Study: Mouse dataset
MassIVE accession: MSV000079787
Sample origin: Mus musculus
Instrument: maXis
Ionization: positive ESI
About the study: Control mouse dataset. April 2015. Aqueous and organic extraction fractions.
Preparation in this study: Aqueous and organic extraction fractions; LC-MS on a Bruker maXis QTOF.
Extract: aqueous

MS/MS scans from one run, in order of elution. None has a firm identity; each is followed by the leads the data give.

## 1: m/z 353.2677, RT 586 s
HIGH (40-100%) at m/z 107.0841 [C8H11+], 121.1001 [C9H13+], 135.1158 [C10H15+], 145.1009 [C11H13+], 149.1333, 159.1157 [C12H15+], 243.2094 [C18H27+], 261.2217.
MID (10-40%) at m/z 105.0688 [C8H9+], 131.0838 [C10H11+], 133.1016, 147.1162 [C11H15+], 163.1466 [C12H19+], 187.1461 [C14H19+].
Result: Ion formula C21H37O4+; adduct and structure open. Confidence 1.00.

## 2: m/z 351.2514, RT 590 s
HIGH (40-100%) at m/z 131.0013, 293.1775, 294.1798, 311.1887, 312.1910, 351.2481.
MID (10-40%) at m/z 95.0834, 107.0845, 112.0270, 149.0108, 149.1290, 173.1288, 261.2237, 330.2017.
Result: Ion formula C19H36NaO4+; adduct and structure open. This ion alone may not settle the call. Much of the strong signal is not assigned to this ion.

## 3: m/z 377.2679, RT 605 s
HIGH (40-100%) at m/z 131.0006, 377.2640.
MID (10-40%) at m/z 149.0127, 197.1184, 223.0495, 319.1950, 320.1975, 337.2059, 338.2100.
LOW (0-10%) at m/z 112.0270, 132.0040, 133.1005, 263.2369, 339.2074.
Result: Ion formula probably C23H37O4+. A better scan would help confirm this. Much of the strong signal is not assigned to this ion.

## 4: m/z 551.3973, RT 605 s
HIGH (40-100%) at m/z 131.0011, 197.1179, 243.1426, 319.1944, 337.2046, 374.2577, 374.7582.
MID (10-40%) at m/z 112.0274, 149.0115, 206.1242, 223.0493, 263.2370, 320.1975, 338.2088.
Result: Formula: undetermined. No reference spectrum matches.

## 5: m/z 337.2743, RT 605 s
HIGH (40-100%) at m/z 337.2722 [precursor].
MID (10-40%) at m/z 93.0693 [C7H9+], 95.0844 [C7H11+], 105.0692 [C8H9+], 107.0855 [C8H11+], 109.1000 [C8H13+], 119.0847 [C9H11+], 121.0989, 133.1005 [C10H13+], 135.1164 [C10H15+], 147.1156 [C11H15+], 161.1312 [C12H17+], 163.1504, 245.2265 [C18H29+ (loss of C3H8O3)].
Result: Probably MG 18:2, C21H38O4, as [M+H-H2O]+. A better scan would help confirm this. Confidence 0.72.

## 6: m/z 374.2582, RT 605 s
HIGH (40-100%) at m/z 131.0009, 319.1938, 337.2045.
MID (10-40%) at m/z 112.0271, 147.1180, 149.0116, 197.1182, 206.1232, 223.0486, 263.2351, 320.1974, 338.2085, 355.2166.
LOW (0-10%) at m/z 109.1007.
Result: Fragments with one fitting formula: 109.1007 C8H13+. Formula: undetermined. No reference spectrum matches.

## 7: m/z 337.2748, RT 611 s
HIGH (40-100%) at m/z 95.0840 [C7H11+], 109.1001 [C8H13+], 337.2726 [precursor].
MID (10-40%) at m/z 91.0526, 93.0696 [C7H9+], 105.0696 [C8H9+], 107.0843 [C8H11+], 119.0844 [C9H11+], 121.0997 [C9H13+], 123.1147, 133.1015 [C10H13+], 135.1158 [C10H15+], 147.1156 [C11H15+], 263.2367 [C18H31O+ (loss of C3H6O2)].
Result: A weak lead: MG 18:2, C21H38O4, [M+H-H2O]+. Confidence 0.64.

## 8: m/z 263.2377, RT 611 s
HIGH (40-100%) at m/z 91.0535 [C7H7+], 95.0838, 105.0687 [C8H9+], 109.1003 [C8H13+], 133.0999 [C10H13+], 135.1127, 147.1168 [C11H15+], 161.1313 [C12H17+], 245.2277, 263.2360 [precursor].
MID (10-40%) at m/z 119.0842 [C9H11+], 121.1013 [C9H13+], 123.1167 [C9H15+], 163.1486.
Result: Ion formula C18H31O+; adduct and structure open. Likely class: Fatty Acyls. May be an in-source fragment. Confidence 1.00.

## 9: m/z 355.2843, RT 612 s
HIGH (40-100%) at m/z 95.0846 [C7H11+], 109.1004 [C8H13+], 245.2264 [C18H29+], 263.2367 [C18H31O+ (loss of C3H8O3)].
MID (10-40%) at m/z 121.1004 [C9H13+], 123.1162 [C9H15+], 133.1004 [C10H13+], 135.1159 [C10H15+], 147.1161 [C11H15+], 149.1318 [C11H17+], 161.1320 [C12H17+], 163.1476 [C12H19+], 175.1471 [C13H19+], 337.2725 [C21H37O3+ (loss of H2O)].
Result: Likely formula C21H38O4 ([M+H]+, ion C21H39O4+). Confidence 0.92.

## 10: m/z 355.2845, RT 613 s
HIGH (40-100%) at m/z 95.0845 [C7H11+], 109.1005 [C8H13+], 245.2260 [C18H29+], 263.2369 [C18H31O+ (loss of C3H8O3)].
MID (10-40%) at m/z 121.1003 [C9H13+], 123.1161 [C9H15+], 133.1006 [C10H13+], 135.1159 [C10H15+], 147.1167 [C11H15+], 149.1317 [C11H17+], 161.1319 [C12H17+], 163.1475 [C12H19+], 175.1478 [C13H19+], 337.2719 [C21H37O3+ (loss of H2O)].
Result: Likely formula C21H38O4 ([M+H]+, ion C21H39O4+). Confidence 0.92.

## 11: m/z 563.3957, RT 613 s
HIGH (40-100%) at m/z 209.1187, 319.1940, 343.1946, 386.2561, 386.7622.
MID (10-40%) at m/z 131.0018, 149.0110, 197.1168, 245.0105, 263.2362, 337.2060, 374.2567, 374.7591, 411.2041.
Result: Formula: undetermined. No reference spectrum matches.

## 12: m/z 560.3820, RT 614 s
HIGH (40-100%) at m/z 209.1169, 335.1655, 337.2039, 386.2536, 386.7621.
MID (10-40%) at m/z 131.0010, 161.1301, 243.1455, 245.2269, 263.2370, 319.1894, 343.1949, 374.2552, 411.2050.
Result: Formula: undetermined. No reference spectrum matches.

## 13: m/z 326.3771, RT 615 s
HIGH (40-100%) at m/z 326.3771 [precursor].
MID (10-40%) at m/z 186.2212 [C12H28N+].
LOW (0-10%) at m/z 103.0832, 127.0337, 154.1549, 182.1826, 184.2059 [C12H26N+], 187.2263, 188.2334, 215.1754, 233.0787, 282.2163, 284.0582, 299.1328.
Result: Tentatively Didecyl-dimethylammonium, CCCCCCCCCC[N+](C)(C)CCCCCCCCCC or a related isomer (C22H48N, [M]+). Likely class: Organonitrogen compounds. Confidence 0.58.
Structure candidates for C22H48N [M]+, most likely first: Didecyl-dimethylammonium, CCCCCCCCCC[N+](C)(C)CCCCCCCCCC: 0.58 | decyl-dimethyl-(8-methylnonyl)azanium, CCCCCCCCCC[N+](C)(C)CCCCCCCC(C)C: 0.04 | other: 0.38

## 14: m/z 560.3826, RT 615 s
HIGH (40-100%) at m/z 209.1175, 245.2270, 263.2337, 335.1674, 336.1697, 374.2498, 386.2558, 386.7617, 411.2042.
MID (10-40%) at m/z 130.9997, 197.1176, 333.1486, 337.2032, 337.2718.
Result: Formula: undetermined. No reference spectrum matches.

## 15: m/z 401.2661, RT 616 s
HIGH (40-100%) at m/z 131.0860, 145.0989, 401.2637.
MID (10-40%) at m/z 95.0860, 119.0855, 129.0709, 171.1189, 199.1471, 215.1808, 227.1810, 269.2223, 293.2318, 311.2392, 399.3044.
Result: Ion formula probably C25H37O4+. A better scan would help confirm this.

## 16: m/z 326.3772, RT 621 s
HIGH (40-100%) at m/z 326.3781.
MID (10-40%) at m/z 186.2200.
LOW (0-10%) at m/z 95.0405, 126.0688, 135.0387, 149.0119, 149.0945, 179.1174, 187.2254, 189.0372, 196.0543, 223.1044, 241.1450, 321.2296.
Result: Tentatively Didecyl-dimethylammonium, CCCCCCCCCC[N+](C)(C)CCCCCCCCCC or a related isomer (C22H48N, [M]+).

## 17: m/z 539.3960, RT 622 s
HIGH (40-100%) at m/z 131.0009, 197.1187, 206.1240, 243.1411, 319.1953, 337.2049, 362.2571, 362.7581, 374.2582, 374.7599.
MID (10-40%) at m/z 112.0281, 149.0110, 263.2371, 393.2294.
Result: Formula: undetermined. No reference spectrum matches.

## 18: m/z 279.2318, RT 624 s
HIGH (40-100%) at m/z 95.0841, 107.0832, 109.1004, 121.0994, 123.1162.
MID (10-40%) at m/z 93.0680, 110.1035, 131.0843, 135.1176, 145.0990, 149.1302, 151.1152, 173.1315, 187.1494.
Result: Ion formula C18H31O2+; adduct and structure open. A better scan would help confirm this.

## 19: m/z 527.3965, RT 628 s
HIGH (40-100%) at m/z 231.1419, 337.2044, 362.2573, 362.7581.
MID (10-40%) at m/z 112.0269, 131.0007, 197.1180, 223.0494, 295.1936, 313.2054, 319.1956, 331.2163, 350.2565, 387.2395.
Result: Formula: undetermined. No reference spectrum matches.

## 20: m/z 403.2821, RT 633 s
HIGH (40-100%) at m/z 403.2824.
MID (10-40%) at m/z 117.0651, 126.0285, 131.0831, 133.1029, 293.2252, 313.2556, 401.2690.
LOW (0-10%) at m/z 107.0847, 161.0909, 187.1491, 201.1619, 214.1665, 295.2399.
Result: Ion formula probably C25H39O4+.

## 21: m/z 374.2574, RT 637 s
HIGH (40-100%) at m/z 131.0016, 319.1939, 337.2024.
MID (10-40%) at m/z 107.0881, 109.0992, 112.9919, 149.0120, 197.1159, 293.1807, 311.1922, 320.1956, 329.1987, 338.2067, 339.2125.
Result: Neutral losses: C2H7N to 329.1987. Formula: undetermined. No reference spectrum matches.

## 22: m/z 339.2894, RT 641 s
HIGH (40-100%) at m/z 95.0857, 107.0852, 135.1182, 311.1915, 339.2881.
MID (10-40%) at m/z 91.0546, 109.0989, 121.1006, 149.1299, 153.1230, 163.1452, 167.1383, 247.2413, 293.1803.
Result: Ion formula probably C21H39O3+.

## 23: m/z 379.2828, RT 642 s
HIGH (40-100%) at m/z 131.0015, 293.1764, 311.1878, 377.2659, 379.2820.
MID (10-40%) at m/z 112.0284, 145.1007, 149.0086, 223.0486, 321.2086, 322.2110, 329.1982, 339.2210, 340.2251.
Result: Ion formula C21H40NaO4+; adduct and structure open. This ion alone may not settle the call. Much of the strong signal is not assigned to this ion.

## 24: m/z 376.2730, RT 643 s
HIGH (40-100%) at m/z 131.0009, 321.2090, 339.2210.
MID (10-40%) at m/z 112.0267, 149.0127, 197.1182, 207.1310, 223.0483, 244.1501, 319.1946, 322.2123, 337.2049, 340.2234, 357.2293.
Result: Formula: undetermined. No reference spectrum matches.

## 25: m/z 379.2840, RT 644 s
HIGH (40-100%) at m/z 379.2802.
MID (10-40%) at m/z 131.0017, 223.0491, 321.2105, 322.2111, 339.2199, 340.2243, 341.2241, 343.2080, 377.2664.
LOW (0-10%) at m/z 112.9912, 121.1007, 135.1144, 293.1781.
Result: Ion formula probably C23H39O4+. A better scan would help confirm this. Much of the strong signal is not assigned to this ion.

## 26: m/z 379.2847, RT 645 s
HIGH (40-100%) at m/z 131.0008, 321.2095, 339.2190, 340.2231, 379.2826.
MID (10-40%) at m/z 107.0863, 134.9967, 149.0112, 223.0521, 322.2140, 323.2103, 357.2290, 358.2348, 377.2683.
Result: Ion formula probably C23H39O4+. A better scan would help confirm this. Much of the strong signal is not assigned to this ion.

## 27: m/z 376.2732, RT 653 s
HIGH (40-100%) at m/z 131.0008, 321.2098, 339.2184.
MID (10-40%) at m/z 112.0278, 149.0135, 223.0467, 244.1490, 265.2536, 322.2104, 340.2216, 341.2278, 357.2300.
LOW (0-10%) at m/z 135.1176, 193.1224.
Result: Formula: undetermined. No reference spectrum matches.

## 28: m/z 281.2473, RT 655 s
HIGH (40-100%) at m/z 95.0848 [C7H11+], 107.0838, 109.1000 [C8H13+], 119.0846 [C9H11+], 121.1004 [C9H13+], 123.1150, 133.1000 [C10H13+], 147.1160 [C11H15+], 149.1326 [C11H17+], 161.1323, 175.1484, 245.2245 [C18H29+ (loss of 2 H2O)].
MID (10-40%) at m/z 105.0692 [C8H9+], 135.1153 [C10H15+].
Result: Ion formula C18H33O2+; adduct and structure open. A better scan would help confirm this. Confidence 0.98.

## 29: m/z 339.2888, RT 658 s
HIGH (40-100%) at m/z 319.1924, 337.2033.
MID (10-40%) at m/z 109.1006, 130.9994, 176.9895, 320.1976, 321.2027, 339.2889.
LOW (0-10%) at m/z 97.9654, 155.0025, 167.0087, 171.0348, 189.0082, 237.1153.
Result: Ion formula probably C21H39O3+. Much of the strong signal is not assigned to this ion.
